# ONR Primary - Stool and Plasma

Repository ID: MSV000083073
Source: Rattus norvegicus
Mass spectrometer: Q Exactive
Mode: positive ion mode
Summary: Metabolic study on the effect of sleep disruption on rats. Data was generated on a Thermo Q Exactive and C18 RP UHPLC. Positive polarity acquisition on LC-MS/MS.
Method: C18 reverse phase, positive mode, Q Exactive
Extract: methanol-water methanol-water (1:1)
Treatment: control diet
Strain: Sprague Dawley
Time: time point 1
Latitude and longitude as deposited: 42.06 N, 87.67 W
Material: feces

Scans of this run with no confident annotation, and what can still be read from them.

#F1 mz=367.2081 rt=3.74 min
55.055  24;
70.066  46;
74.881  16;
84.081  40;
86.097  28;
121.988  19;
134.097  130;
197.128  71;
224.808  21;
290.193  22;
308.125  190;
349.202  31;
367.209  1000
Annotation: Low-mass fragments fit 134.097 C9H12N+, 86.097 C5H12N+, 84.081 C5H10N+, 70.066 C4H8N+.

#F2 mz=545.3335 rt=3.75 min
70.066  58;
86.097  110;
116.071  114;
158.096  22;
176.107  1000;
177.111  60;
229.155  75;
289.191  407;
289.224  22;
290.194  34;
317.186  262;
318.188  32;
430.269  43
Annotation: C29H45N4O6+; most likely C29H44N4O6 as [M+H]+. No structure assigned.
Assigned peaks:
- 70.066 = C4H8N+
- 86.097 = C5H12N+
- 116.071 = C5H10NO2+
- 176.107 = C11H14NO+
- 229.155 = C11H21N2O3+
- 289.191 = C17H25N2O2+
- 317.186 = C18H25N2O3+

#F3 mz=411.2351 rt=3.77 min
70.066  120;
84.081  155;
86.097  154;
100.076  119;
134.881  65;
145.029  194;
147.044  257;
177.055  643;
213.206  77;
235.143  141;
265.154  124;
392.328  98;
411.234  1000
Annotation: Low-mass fragments fit 100.076 C5H10NO+, 86.097 C5H12N+, 84.081 C5H10N+, 70.066 C4H8N+.

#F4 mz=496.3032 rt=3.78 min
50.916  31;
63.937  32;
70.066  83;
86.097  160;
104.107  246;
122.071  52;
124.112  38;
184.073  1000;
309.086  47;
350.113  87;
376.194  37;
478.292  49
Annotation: Likely the lipid PC 15:0 (C23H46NO8P, [M+H]+).
Assigned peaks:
- 70.066 = C4H8N+
- 86.097 = C5H12N+
- 104.107 = C5H14NO+
- 184.073 = C5H15NO4P+
- 478.292 = C23H45NO7P+

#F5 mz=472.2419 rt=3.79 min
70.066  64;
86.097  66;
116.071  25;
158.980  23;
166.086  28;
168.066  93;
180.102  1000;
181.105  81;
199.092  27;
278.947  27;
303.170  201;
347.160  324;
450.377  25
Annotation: Low-mass fragments fit 86.097 C5H12N+, 70.066 C4H8N+.

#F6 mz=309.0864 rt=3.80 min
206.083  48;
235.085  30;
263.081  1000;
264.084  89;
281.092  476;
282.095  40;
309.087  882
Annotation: [M+H]+ of C17H12N2O4, probably Flazin, O=C(O)c1cc2c([nH]c3ccccc32)c(-c2ccc(CO)o2)n1.
Chance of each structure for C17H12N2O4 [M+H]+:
- Flazin, O=C(O)c1cc2c([nH]c3ccccc32)c(-c2ccc(CO)o2)n1 75%
- something else 25%
Assigned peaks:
- 263.081 = C16H11N2O2+
- 281.092 = C16H13N2O3+
- 309.087 = C17H13N2O4+ precursor

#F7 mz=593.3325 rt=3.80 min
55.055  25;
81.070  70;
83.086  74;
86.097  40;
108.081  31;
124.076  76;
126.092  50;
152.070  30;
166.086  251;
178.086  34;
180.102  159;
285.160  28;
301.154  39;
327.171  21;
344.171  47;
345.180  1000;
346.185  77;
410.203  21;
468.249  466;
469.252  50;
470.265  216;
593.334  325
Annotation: [M+H]+ of C33H44N4O6; best candidate, uncertain: Urobilinogen, CCC1=C(C)C(Cc2[nH]c(Cc3[nH]c(CC4NC(=O)C(C)=C4CC)c(C)c3CCC(=O)O)c(CCC(=O)O)c2C)NC1=O. Class: Tetrapyrroles and derivatives.
Chance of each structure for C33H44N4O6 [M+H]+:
- Urobilinogen, CCC1=C(C)C(Cc2[nH]c(Cc3[nH]c(CC4NC(=O)C(C)=C4CC)c(C)c3CCC(=O)O)c(CCC(=O)O)c2C)NC1=O 54%
- something else 46%
Assigned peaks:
- 81.070 = C6H9+
- 83.086 = C6H11+
- 86.097 = C5H12N+
- 124.076 = C7H10NO+
- 126.092 = C7H12NO+
- 166.086 = C9H12NO2+
- 180.102 = C10H14NO2+
- 345.180 = C19H25N2O4+
- 468.249 = C26H34N3O5+
- 470.265 = C26H36N3O5+
- 593.334 = C33H45N4O6+ precursor

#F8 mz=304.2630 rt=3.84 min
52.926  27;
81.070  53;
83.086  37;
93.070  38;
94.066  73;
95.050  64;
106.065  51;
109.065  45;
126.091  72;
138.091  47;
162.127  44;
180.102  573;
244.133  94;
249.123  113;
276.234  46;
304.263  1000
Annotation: Best ion formula, uncertain: C20H34NO+. This scan alone may not settle the call.

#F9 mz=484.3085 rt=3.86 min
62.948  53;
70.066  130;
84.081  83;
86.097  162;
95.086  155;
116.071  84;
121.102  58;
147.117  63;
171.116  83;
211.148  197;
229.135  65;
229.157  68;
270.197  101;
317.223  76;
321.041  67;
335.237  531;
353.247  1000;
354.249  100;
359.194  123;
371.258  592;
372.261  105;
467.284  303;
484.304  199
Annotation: Mass differences fit NH3 to 467.284. Low-mass fragments fit 147.117 C11H15+, 121.102 C9H13+, 116.071 C5H10NO2+, 95.086 C7H11+, 86.097 C5H12N+, 84.081 C5H10N+, 70.066 C4H8N+.

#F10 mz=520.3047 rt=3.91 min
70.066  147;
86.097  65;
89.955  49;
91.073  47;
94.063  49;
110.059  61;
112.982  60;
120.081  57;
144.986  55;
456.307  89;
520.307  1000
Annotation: Best ion formula, uncertain: C27H47NNaO5S+. This scan alone may not settle the call.
Assigned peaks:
- 70.066 = C4H8N+
- 86.097 = C5H12N+
- 94.063 = C4H9NNa+
- 110.059 = C4H9NNaO+
- 120.081 = C8H10N+
- 456.307 = C26H43NNaO4+
- 520.307 = C27H47NNaO5S+ precursor

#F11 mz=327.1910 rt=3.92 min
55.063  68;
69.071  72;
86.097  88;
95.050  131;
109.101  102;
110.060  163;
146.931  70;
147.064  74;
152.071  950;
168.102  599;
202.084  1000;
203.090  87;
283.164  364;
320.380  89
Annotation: Ranked ion formulas (unconfirmed): C16H27N2O5+ (score 0.77, explains 78%). Top candidate: [M+H]+ of C16H26N2O5. Assuming C16H27N2O5+: assigned ions: 283.164 C14H23N2O4+, 168.102 C9H14NO2+, 152.071 C8H10NO2+, 110.060 C6H8NO+, 109.101 C8H13+, 95.050 C6H7O+, 86.097 C5H12N+, 69.071 C5H9+.

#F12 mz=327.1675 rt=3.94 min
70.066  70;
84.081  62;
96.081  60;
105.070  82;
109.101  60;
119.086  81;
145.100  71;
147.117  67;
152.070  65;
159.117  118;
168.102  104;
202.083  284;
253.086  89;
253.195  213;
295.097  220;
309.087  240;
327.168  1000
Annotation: Best ion formula, uncertain: C17H24N2NaO3+. This scan alone may not settle the call.

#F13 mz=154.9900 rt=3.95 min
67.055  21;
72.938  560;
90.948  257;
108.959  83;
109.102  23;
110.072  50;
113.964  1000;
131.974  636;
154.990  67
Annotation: Likely inorganic or metal-containing ion.

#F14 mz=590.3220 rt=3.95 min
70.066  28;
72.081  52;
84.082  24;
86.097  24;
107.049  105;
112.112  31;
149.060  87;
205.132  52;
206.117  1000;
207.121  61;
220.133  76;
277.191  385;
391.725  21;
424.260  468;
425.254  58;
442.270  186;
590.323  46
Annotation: C34H44N3O6+; most likely C34H43N3O6 as [M+H]+. No structure assigned. This scan alone may not settle the call.
Chance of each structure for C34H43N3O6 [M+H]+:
- O=C(CCc1ccc(O)cc1)NCCCCN(CCCNC(=O)CCc1ccc(O)cc1)C(=O)CCc1ccc(O)cc1 (in silico) 16%
- something else 84%
Assigned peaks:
- 72.081 = C4H10N+
- 107.049 = C7H7O+
- 149.060 = C9H9O2+
- 206.117 = C12H16NO2+
- 220.133 = C13H18NO2+
- 277.191 = C16H25N2O2+
- 424.260 = C25H34N3O3+
- 442.270 = C25H36N3O4+
- 590.323 = C34H44N3O6+ precursor

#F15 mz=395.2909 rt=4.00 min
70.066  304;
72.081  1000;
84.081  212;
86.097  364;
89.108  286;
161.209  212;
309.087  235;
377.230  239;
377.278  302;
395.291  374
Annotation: Composition C22H39N2O4+; not identified further. This scan alone may not settle the call.
Assigned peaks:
- 70.066 = C4H8N+
- 72.081 = C4H10N+
- 84.081 = C5H10N+
- 86.097 = C5H12N+
- 89.108 = C4H13N2+
- 395.291 = C22H39N2O4+ precursor
